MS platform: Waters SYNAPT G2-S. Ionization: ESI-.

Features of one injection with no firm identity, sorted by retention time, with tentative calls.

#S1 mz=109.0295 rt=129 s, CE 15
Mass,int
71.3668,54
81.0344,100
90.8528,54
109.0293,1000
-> Composition C6H5O2-; not identified further. This scan alone may not settle the call.

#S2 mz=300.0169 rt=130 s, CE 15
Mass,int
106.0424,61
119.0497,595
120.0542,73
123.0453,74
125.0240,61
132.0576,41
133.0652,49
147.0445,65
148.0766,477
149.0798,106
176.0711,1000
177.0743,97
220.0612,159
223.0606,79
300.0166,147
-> C11H10NO7S-; most likely C11H11NO7S as [M-H]-. No structure assigned. This scan alone may not settle the call.
Structure candidates for C11H11NO7S [M-H]-, most likely first: 18% 2-[[(E)-3-(3-sulfooxyphenyl)prop-2-enoyl]amino]acetic acid, O=C(O)CNC(=O)C=Cc1cccc(OS(=O)(=O)O)c1; 3% C=C(C(=O)NCC(=O)O)c1ccc(OS(=O)(=O)O)cc1 (in silico); 79% not listed
Assigned peaks: 119.0497 C8H7O-; 123.0453 C7H7O2-; 125.0240 C6H5O3-; 133.0652 C9H9O-; 147.0445 C9H7O2-; 148.0766 C9H10NO-; 176.0711 C10H10NO2-; 220.0612 C11H10NO4- (loss of SO3); 300.0166 C11H10NO7S- (precursor)

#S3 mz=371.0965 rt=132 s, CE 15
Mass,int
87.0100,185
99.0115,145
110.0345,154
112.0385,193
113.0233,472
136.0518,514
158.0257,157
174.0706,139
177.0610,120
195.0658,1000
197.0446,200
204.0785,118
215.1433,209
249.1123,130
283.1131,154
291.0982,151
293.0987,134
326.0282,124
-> C16H19O10-; most likely C16H20O10 as [M-H]-. No structure assigned. This scan alone may not settle the call.
Assigned peaks: 87.0100 C3H3O3-; 113.0233 C5H5O3-; 195.0658 C10H11O4-; 197.0446 C9H9O5-; 249.1123 C14H17O4-

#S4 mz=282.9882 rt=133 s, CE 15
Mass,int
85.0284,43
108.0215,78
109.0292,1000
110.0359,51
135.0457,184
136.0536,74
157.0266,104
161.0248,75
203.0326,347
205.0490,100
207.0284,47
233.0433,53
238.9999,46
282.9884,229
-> C9H8NaO7S-; most likely C9H10O7S as [M+Na-2H]-. No structure assigned. Another ion of the same compound would help confirm this.
Assigned peaks: 109.0292 C6H5O2-; 135.0457 C8H7O2-; 157.0266 C8H6NaO2-; 203.0326 C9H8NaO4- (loss of SO3); 207.0284 C8H8NaO5- (loss of CO2S); 238.9999 C8H8NaO5S- (loss of CO2); 282.9884 C9H8NaO7S- (precursor)

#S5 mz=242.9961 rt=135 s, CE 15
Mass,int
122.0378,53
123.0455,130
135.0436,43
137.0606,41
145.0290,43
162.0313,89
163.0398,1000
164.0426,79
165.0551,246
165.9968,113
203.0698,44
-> C9H7O6S-; most likely C9H8O6S as [M-H]-. No structure assigned.
Assigned peaks: 123.0455 C7H7O2-; 145.0290 C9H5O2- (loss of H2O4S); 163.0398 C9H7O3- (loss of SO3)

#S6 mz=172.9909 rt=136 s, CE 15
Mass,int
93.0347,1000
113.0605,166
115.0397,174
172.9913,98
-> C6H5O4S-; most likely C6H6O4S as [M-H]-. No structure assigned. Class: Organic sulfuric acids and derivatives. This scan alone may not settle the call.
Structure candidates for C6H6O4S [M-H]-, most likely first: 30% O-phenolsulfonic acid, O=S(=O)(O)c1ccccc1O; 13% Phenylsulfate, O=S(=O)(O)Oc1ccccc1; 5% (3-hydroxyphenyl) hydrogen sulfite, O=S(O)Oc1cccc(O)c1; 52% not listed
Assigned peaks: 93.0347 C6H5O- (loss of SO3); 172.9913 C6H5O4S- (precursor)

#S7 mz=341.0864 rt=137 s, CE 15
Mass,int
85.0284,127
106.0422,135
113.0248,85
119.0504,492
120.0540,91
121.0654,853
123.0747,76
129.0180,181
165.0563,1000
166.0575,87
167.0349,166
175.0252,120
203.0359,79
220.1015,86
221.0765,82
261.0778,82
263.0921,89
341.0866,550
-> Ion formula probably C15H17O9-.
Structure candidates for C15H18O9 [M-H]-, most likely first: 6% O=C(CCc1cccc(O)c1)OC1OC(C(=O)O)C(O)C(O)C1O; 6% O=C(O)CCc1ccc(OC2OC(C(=O)O)C(O)C(O)C2O)cc1; 5% O=C(O)CCc1cccc(OC2OC(C(=O)O)C(O)C(O)C2O)c1; 83% not listed
Assigned peaks: 85.0284 C4H5O2-; 113.0248 C5H5O3-; 119.0504 C8H7O-; 121.0654 C8H9O-; 165.0563 C9H9O3-; 167.0349 C8H7O4-; 175.0252 C6H7O6-; 203.0359 C11H7O4-; 261.0778 C14H13O5- (loss of CH4O4); 263.0921 C14H15O5- (loss of CH2O4); 341.0866 C15H17O9- (precursor)

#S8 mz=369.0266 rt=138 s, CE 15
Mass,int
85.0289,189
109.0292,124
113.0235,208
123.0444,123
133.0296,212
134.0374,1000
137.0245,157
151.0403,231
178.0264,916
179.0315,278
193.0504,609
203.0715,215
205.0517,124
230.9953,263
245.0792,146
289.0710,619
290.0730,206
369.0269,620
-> Neutral losses: SO3 to 289.0710.

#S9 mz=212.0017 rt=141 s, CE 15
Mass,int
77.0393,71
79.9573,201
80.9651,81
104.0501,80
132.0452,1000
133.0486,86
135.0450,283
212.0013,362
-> C8H6NO4S-; most likely C8H7NO4S as [M-H]-. No structure assigned. This scan alone may not settle the call.
Structure candidates for C8H7NO4S [M-H]-, most likely first: 11% Indoxyl sulfate, O=S(=O)(O)Oc1c[nH]c2ccccc12; 89% not listed
Assigned peaks: 77.0393 C6H5-; 80.9651 HO3S-; 104.0501 C7H6N-; 132.0452 C8H6NO- (loss of SO3); 212.0013 C8H6NO4S- (precursor)

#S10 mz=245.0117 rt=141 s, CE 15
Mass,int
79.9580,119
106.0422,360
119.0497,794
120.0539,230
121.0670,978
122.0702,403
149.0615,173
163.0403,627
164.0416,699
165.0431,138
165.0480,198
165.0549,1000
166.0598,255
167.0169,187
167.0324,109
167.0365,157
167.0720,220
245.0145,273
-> Tentatively 3-(3-Hydroxyphenyl)propionic acid sulfate, O=C(O)CCc1cccc(OS(=O)(=O)O)c1 or a related isomer (C9H10O6S, [M-H]-). This scan alone may not settle the call.
Structure candidates for C9H10O6S [M-H]-, most likely first: 25% 3-(3-Hydroxyphenyl)propionic acid sulfate, O=C(O)CCc1cccc(OS(=O)(=O)O)c1; 3% 3-[4-(sulfooxy)phenyl]propanoic acid, O=C(O)CCc1ccc(OS(=O)(=O)O)cc1; 72% not listed
Assigned peaks: 119.0497 C8H7O-; 121.0670 C8H9O-; 149.0615 C9H9O2- (loss of O4S); 163.0403 C9H7O3- (loss of H2O3S); 165.0549 C9H9O3- (loss of SO3); 167.0169 C8H7O2S- (loss of CH2O4); 167.0365 C8H7O4- (loss of CH2O2S); 245.0145 C9H9O6S- (precursor)

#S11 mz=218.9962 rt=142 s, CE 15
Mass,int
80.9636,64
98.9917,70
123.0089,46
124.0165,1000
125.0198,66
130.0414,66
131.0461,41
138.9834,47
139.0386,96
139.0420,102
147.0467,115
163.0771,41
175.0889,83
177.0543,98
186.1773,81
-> C7H7O6S-; most likely C7H8O6S as [M-H]-. No structure assigned.
Structure candidates for C7H8O6S [M-H]-, most likely first: 12% Methylpyrogallol sulfate 2, COc1cccc(OS(=O)(=O)O)c1O; 8% 2-methylpyrogallol sulfate, COc1c(O)cccc1OS(=O)(=O)O; 5% Methylpyrogallol sulfate 1, COc1cccc(O)c1OS(=O)(=O)O; 75% not listed
Assigned peaks: 98.9917 C4H3OS-

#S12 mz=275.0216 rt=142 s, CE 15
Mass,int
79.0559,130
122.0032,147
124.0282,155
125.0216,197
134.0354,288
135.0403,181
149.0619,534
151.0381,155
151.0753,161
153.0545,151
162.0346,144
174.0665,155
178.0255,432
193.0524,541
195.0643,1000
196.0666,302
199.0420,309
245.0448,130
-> Ion formula probably C10H11O7S-. This scan alone may not settle the call. Some main peaks are unassigned, so the spectrum may be mixed.

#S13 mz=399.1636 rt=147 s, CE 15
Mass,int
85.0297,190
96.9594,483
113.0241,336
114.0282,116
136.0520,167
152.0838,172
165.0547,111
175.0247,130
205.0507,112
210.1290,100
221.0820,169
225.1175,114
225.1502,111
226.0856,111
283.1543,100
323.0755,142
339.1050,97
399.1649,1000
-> No annotation.

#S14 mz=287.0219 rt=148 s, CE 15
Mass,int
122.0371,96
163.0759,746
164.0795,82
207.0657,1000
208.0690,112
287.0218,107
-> C11H11O7S-; most likely C11H12O7S as [M-H]-. No structure assigned.
Structure candidates for C11H12O7S [M-H]-, most likely first: 6% O=C1CCC(Cc2ccc(O)c(OS(=O)(=O)O)c2)O1; 5% O=C1CCC(Cc2ccc(OS(=O)(=O)O)c(O)c2)O1; 89% not listed
Assigned peaks: 163.0759 C10H11O2-; 207.0657 C11H11O4- (loss of SO3); 287.0218 C11H11O7S- (precursor)

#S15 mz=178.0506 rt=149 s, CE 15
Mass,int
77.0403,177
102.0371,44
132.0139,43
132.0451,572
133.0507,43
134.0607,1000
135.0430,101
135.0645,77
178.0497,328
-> Composition C9H8NO3-; not identified further. This scan alone may not settle the call.
Assigned peaks: 77.0403 C6H5-; 132.0451 C8H6NO- (loss of CH2O2); 134.0607 C8H8NO- (loss of CO2); 178.0497 C9H8NO3- (precursor)

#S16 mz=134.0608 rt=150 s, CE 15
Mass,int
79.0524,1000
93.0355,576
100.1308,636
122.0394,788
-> Ion formula probably C8H8NO-. Some main peaks are unassigned, so the spectrum may be mixed.

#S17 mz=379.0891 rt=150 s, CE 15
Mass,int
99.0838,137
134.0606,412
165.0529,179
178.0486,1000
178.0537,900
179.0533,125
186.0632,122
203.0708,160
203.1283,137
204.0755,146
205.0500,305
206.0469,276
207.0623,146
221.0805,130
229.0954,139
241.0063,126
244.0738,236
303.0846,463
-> C18H14F3N2O4-; most likely C18H15F3N2O4 as [M-H]-. No structure assigned. Class: Benzene and substituted derivatives. This scan alone may not settle the call.
Assigned peaks: 134.0606 C8H8NO-; 206.0469 C10H8NO4-

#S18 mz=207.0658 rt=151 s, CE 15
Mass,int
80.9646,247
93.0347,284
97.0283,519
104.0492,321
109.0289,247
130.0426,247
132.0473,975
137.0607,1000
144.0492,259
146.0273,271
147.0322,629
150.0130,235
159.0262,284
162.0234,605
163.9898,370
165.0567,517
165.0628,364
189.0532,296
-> Ion formula probably C11H11O4-. Possibly formed in the source. Some main peaks are unassigned, so the spectrum may be mixed.

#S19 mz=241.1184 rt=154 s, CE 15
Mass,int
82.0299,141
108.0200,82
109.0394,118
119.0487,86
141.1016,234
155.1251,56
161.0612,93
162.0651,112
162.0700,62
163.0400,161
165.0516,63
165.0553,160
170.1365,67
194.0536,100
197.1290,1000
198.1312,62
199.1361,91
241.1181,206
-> C11H17N2O4-; most likely C11H18N2O4 as [M-H]-. No structure assigned. Class: Carboxylic acids and derivatives. This scan alone may not settle the call.
Structure candidates for C11H18N2O4 [M-H]-, most likely first: 11% CCC=CCC(=O)NC(CCC(N)=O)C(=O)O (in silico); 89% not listed
Assigned peaks: 82.0299 C4H4NO-; 161.0612 C10H9O2- (loss of CH8N2O2); 163.0400 C9H7O3- (loss of C2H10N2O); 165.0553 C9H9O3- (loss of C2H8N2O); 197.1290 C10H17N2O2- (loss of CO2); 241.1181 C11H17N2O4- (precursor)

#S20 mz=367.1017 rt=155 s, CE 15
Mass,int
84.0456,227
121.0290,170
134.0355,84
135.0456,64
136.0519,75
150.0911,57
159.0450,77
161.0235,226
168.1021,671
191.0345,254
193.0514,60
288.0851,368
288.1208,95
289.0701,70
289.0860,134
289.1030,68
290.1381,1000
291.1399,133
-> Composition C17H19O9-; not identified further. This scan alone may not settle the call. Some main peaks are unassigned, so the spectrum may be mixed.

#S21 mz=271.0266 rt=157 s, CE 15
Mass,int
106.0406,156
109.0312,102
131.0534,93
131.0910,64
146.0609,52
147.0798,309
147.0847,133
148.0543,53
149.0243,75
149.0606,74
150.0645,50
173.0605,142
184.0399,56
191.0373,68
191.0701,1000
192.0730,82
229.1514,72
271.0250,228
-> Ion formula probably C11H11O6S-. This scan alone may not settle the call.
Assigned peaks: 149.0243 C8H5O3-; 149.0606 C9H9O2-; 173.0605 C11H9O2- (loss of H2O4S); 191.0701 C11H11O3- (loss of SO3)

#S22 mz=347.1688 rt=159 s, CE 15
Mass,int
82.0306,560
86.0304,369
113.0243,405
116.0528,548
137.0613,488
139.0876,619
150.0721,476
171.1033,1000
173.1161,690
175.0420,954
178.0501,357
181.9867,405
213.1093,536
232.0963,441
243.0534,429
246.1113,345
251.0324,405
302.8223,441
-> Ion formula probably C16H27O8-. This scan alone may not settle the call. Some main peaks are unassigned, so the spectrum may be mixed.

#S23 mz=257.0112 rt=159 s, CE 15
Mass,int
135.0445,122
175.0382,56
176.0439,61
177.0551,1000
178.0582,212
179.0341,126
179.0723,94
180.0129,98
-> C10H9O6S-; most likely C10H10O6S as [M-H]-. No structure assigned. This scan alone may not settle the call.
Assigned peaks: 135.0445 C8H7O2-; 177.0551 C10H9O3- (loss of SO3); 179.0341 C9H7O4- (loss of CH2O2S)

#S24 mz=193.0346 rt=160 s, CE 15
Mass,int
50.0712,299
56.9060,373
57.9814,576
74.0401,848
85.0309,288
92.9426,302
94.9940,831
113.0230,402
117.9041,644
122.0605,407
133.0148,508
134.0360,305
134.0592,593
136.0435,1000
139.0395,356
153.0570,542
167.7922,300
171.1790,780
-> Composition C6H9O7-; not identified further. This scan alone may not settle the call. Some main peaks are unassigned, so the spectrum may be mixed.

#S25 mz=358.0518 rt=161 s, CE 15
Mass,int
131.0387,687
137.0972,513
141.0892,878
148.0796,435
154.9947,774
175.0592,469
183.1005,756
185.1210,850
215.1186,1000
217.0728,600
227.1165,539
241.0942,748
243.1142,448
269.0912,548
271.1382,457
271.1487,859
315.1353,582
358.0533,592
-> Not annotated.
